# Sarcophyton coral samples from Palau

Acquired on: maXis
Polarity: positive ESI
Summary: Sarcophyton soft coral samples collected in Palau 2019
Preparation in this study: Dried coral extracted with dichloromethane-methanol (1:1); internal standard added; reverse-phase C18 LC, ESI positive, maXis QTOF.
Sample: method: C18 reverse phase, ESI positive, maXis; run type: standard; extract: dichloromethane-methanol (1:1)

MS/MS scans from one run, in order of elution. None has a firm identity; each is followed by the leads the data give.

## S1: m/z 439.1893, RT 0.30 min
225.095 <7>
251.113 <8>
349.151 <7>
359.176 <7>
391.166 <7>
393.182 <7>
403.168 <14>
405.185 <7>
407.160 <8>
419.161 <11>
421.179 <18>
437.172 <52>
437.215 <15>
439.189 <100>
Neutral losses: 2 H2O to 403.168, CH2O2 to 393.182.

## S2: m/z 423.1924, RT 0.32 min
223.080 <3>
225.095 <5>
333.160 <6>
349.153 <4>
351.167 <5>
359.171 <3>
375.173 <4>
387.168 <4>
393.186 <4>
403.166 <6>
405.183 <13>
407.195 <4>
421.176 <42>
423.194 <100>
Best ion formula, uncertain: C24H27N2O5+.

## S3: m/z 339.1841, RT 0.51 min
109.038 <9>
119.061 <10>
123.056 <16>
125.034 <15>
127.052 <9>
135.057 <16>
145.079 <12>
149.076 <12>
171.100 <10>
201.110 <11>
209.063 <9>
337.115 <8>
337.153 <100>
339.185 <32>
Low-mass fragments fit 123.056 C6H7N2O+.

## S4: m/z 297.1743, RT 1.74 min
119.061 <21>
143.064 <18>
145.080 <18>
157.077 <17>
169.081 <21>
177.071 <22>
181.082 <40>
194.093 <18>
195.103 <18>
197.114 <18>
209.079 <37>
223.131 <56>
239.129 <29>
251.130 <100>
Not annotated.

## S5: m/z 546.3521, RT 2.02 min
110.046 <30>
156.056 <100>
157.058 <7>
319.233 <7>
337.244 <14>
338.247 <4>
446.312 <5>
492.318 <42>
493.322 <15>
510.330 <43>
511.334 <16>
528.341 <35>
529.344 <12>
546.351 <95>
Neutral losses: H2O to 528.341, 2 H2O to 510.330, 3 H2O to 492.318.

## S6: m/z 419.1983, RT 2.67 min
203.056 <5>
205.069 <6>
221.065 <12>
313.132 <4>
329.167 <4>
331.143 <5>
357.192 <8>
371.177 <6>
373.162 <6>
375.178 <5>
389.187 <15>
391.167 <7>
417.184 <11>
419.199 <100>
Neutral losses: C2H4 to 391.167, CH2O to 389.187.

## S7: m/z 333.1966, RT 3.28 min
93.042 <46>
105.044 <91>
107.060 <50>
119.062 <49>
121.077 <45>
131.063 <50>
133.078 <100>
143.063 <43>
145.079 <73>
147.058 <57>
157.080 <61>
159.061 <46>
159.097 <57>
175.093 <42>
Low-mass fragments fit 107.060 C6H7N2+, 105.044 C6H5N2+.

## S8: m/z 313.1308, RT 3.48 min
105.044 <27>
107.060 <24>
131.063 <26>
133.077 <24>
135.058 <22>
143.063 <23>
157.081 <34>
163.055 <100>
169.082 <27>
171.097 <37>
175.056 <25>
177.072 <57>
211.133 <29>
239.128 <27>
No annotation.

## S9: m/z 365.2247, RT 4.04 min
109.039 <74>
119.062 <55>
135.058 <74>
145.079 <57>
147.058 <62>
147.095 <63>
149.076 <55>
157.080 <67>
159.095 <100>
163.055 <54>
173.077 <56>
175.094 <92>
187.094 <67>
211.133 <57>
Low-mass fragments fit 109.039 C5H5N2O+.

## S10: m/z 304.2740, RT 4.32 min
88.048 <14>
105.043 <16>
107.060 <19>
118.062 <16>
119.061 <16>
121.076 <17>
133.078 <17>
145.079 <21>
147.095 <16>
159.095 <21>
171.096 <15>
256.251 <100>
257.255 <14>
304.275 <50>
Low-mass fragments fit 121.076 C7H9N2+, 107.060 C6H7N2+.

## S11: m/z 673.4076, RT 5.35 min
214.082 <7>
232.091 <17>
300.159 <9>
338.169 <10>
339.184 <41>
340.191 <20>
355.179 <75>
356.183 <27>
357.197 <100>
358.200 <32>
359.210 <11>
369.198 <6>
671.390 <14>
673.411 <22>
Best ion formula, uncertain: C40H58NaO7+. This ion alone may not settle the call. Much of the strong signal is not assigned to this ion.

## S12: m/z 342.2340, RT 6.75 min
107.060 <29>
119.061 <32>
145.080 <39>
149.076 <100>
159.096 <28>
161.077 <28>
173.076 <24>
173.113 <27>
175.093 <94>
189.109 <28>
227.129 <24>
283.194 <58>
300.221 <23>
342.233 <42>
No confident match or formula.

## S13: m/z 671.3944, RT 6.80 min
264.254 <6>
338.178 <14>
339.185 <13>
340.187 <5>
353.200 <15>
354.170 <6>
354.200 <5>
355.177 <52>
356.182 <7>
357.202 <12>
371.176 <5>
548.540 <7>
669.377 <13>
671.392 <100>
Formula candidates: C34H59N2O9S+ 0.53. Top candidate: [M+H]+ of C34H58N2O9S. Under C34H59N2O9S+: fragment formulas: 357.202 C17H29N2O6+, 355.177 C15H31O7S+, 354.170 C21H24NO4+, 339.185 C24H23N2+, 338.178 C18H28NO3S+.

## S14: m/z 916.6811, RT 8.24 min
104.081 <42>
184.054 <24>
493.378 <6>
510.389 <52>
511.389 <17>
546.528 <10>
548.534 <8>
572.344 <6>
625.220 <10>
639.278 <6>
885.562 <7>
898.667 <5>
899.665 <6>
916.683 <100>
Neutral losses: H2O to 898.667.

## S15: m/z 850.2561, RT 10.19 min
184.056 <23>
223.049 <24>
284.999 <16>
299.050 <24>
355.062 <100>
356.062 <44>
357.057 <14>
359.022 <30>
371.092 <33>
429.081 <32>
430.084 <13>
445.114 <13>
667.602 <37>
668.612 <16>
Best ion formula, uncertain: C42H44NO18+. This ion alone may not settle the call.
Peak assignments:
- 445.114 = C22H21O10+
- 429.081 = C21H17O10+
- 371.092 = C23H15O5+

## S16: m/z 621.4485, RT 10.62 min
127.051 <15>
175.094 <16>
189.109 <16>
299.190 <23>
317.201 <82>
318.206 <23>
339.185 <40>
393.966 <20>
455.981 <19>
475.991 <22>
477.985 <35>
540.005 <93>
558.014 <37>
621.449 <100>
Not annotated.

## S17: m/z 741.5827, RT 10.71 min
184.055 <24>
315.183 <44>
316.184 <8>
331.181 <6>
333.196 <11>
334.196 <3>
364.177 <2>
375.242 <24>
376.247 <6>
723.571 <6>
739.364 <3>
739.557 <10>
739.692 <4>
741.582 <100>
Neutral losses: H2O to 723.571.

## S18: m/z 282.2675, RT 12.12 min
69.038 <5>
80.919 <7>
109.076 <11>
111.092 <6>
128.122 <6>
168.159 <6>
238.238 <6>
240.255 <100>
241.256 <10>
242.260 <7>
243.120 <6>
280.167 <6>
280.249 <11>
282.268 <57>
Low-mass fragments fit 111.092 C6H11N2+, 109.076 C6H9N2+.
